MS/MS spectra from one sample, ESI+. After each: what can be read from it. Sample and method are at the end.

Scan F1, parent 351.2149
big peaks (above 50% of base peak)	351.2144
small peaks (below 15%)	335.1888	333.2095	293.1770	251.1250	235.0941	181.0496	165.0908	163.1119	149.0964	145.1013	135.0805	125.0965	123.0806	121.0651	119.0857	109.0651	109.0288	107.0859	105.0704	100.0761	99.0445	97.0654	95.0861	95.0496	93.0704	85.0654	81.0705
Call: C18H32NaO5+; most likely C18H32O5 as [M+Na]+. No structure assigned. A better scan would help confirm this. Retention time: 3.0 min.
Peaks:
  351.2144: C18H32NaO5+ precursor
  251.1250: C12H20NaO4+ (C6H12O lost)
  235.0941: C11H16NaO4+ (C7H16O lost)
  165.0908: C10H13O2+ (C8H19NaO3 lost)
  163.1119: C11H15O+ (C7H17NaO4 lost)
  149.0964: C10H13O+
  145.1013: C11H13+
  121.0651: C8H9O+
  119.0857: C9H11+
  109.0651: C7H9O+
  109.0288: C6H5O2+
  107.0859: C8H11+
  105.0704: C8H9+
  99.0445: C5H7O2+
  97.0654: C6H9O+
  95.0861: C7H11+
  95.0496: C6H7O+
  93.0704: C7H9+
  85.0654: C5H9O+
  81.0705: C6H9+

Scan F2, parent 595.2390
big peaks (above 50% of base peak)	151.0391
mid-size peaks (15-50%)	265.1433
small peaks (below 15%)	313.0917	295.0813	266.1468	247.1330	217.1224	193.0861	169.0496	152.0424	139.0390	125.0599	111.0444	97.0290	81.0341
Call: Tentative composition C29H39O13+. Retention time: 3.0 min.
Peaks:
  313.0917: C14H17O8+
  295.0813: C14H15O7+
  265.1433: C15H21O4+
  247.1330: C15H19O3+
  193.0861: C11H13O3+
  169.0496: C8H9O4+
  151.0391: C8H7O3+
  111.0444: C6H7O2+

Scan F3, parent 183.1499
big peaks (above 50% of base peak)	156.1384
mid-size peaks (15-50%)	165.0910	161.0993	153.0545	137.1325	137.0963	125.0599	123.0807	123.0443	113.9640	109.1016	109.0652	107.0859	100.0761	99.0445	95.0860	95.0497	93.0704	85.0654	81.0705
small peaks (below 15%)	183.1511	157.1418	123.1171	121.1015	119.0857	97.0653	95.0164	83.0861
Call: C10H19N2O+; most likely C10H18N2O as [M+H]+. No structure assigned. A better scan would help confirm this. Retention time: 3.0 min.
Peaks:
  183.1511: C10H19N2O+ precursor
  156.1384: C9H18NO+ (HCN lost)
  137.0963: C9H13O+ (CH6N2 lost)
  123.1171: C9H15+ (CH4N2O lost)
  121.1015: C9H13+ (CH6N2O lost)
  119.0857: C9H11+ (CH8N2O lost)
  109.1016: C8H13+ (C2H6N2O lost)
  109.0652: C7H9O+ (C3H10N2 lost)
  107.0859: C8H11+ (C2H8N2O lost)
  100.0761: C5H10NO+ (C5H9N lost)
  97.0653: C6H9O+ (C4H10N2 lost)
  95.0860: C7H11+ (C3H8N2O lost)
  95.0497: C6H7O+ (C4H12N2 lost)
  93.0704: C7H9+ (C3H10N2O lost)
  85.0654: C5H9O+ (C5H10N2 lost)
  83.0861: C6H11+ (C4H8N2O lost)
  81.0705: C6H9+ (C4H10N2O lost)

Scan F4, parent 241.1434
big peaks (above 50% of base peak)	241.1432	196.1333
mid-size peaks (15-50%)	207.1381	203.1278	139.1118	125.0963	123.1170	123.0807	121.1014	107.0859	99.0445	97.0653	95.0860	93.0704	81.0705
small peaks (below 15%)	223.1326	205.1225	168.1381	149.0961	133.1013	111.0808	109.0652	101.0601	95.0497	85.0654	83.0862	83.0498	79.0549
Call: Tentative composition C13H21O4+. Retention time: 3.1 min.
Ranked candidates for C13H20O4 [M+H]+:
  bis(prop-2-enyl) heptanedioate, C=CCOC(=O)CCCCCC(=O)OCC=C 0.04
  C#CCOC(=O)CCCCCCCCC(=O)O (in silico) 0.03
  9-acetyloxynona-2,7-dienyl acetate, CC(=O)OCC=CCCCC=CCOC(C)=O 0.03
  not listed 0.90
Peaks:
  241.1432: C13H21O4+ precursor
  223.1326: C13H19O3+ (H2O lost)
  205.1225: C13H17O2+ (2 H2O lost)
  203.1278: C10H19O4+ (C3H2 lost)
  149.0961: C10H13O+ (C3H8O3 lost)
  139.1118: C9H15O+ (C4H6O3 lost)
  123.1170: C9H15+ (C4H6O4 lost)
  121.1014: C9H13+ (C4H8O4 lost)
  111.0808: C7H11O+ (C6H10O3 lost)
  109.0652: C7H9O+ (C6H12O3 lost)
  107.0859: C8H11+ (C5H10O4 lost)
  101.0601: C5H9O2+ (C8H12O2 lost)
  99.0445: C5H7O2+ (C8H14O2 lost)
  97.0653: C6H9O+ (C7H12O3 lost)
  95.0860: C7H11+ (C6H10O4 lost)
  95.0497: C6H7O+ (C7H14O3 lost)
  93.0704: C7H9+ (C6H12O4 lost)
  85.0654: C5H9O+ (C8H12O3 lost)
  83.0862: C6H11+ (C7H10O4 lost)
  83.0498: C5H7O+ (C8H14O3 lost)
  81.0705: C6H9+ (C7H12O4 lost)
  79.0549: C6H7+ (C7H14O4 lost)

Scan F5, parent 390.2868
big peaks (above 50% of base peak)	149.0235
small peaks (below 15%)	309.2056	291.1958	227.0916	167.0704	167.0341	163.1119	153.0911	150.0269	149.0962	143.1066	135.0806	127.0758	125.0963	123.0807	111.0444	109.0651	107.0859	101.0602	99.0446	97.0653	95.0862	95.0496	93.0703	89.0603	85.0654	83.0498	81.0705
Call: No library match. No formula scored well. Low-mass fragments fit 109.0651 C7H9O+, 107.0859 C8H11+, 99.0446 C5H7O2+, 89.0603 C4H9O2+. Retention time: 3.1 min.

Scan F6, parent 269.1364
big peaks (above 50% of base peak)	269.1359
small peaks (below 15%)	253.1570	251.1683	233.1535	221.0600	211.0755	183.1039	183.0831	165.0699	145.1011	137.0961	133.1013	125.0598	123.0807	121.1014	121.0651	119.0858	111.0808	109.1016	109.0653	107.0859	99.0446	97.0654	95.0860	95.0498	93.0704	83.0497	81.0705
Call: Tentative composition C12H22NaO5+. Retention time: 3.1 min.
Peaks:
  269.1359: C12H22NaO5+ precursor
  145.1011: C11H13+ (CH9NaO5 lost)
  137.0961: C9H13O+ (C3H9NaO4 lost)
  125.0598: C7H9O2+ (C5H13NaO3 lost)
  121.1014: C9H13+ (C3H9NaO5 lost)
  121.0651: C8H9O+ (C4H13NaO4 lost)
  119.0858: C9H11+ (C3H11NaO5 lost)
  111.0808: C7H11O+ (C5H11NaO4 lost)
  109.1016: C8H13+ (C4H9NaO5 lost)
  109.0653: C7H9O+ (C5H13NaO4 lost)
  107.0859: C8H11+ (C4H11NaO5 lost)
  99.0446: C5H7O2+ (C7H15NaO3 lost)
  97.0654: C6H9O+ (C6H13NaO4 lost)
  95.0860: C7H11+ (C5H11NaO5 lost)
  95.0498: C6H7O+ (C6H15NaO4 lost)
  93.0704: C7H9+ (C5H13NaO5 lost)
  83.0497: C5H7O+ (C7H15NaO4 lost)
  81.0705: C6H9+ (C6H13NaO5 lost)

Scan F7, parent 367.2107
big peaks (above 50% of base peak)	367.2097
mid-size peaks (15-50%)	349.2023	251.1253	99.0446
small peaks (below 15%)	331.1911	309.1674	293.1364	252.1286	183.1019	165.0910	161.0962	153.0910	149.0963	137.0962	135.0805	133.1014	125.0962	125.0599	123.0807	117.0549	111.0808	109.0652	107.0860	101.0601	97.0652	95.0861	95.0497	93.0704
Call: Probably not a sample metabolite as such: magnesium adduct ion, MgC16H36O5Cl+. Retention time: 3.1 min.

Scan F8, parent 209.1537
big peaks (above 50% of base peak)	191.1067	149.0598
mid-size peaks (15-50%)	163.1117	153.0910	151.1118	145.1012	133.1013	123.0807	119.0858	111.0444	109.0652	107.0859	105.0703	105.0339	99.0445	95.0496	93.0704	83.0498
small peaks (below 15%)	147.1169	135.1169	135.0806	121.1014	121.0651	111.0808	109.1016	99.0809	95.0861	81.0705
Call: C13H21O2+; most likely C13H20O2 as [M+H]+. No structure assigned. Retention time: 3.1 min.
Peaks:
  163.1117: C11H15O+ (C2H6O lost)
  153.0910: C9H13O2+ (C4H8 lost)
  151.1118: C10H15O+ (C3H6O lost)
  147.1169: C11H15+ (C2H6O2 lost)
  145.1012: C11H13+ (C2H8O2 lost)
  135.1169: C10H15+ (C3H6O2 lost)
  121.1014: C9H13+ (C4H8O2 lost)
  121.0651: C8H9O+ (C5H12O lost)
  119.0858: C9H11+ (C4H10O2 lost)
  111.0808: C7H11O+ (C6H10O lost)
  111.0444: C6H7O2+ (C7H14 lost)
  109.1016: C8H13+ (C5H8O2 lost)
  109.0652: C7H9O+ (C6H12O lost)
  107.0859: C8H11+ (C5H10O2 lost)
  105.0703: C8H9+ (C5H12O2 lost)
  105.0339: C7H5O+ (C6H16O lost)
  99.0809: C6H11O+ (C7H10O lost)
  99.0445: C5H7O2+ (C8H14 lost)
  95.0861: C7H11+ (C6H10O2 lost)
  95.0496: C6H7O+ (C7H14O lost)
  93.0704: C7H9+ (C6H12O2 lost)
  83.0498: C5H7O+ (C8H14O lost)
  81.0705: C6H9+ (C7H12O2 lost)

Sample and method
Listed for the study as a whole: Homo sapiens, environmental samples
Instrument: Orbitrap (Q-Exactive)
Preparation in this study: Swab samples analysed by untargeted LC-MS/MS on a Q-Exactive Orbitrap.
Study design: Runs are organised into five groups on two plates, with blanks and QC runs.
Sample: material: swab
MassIVE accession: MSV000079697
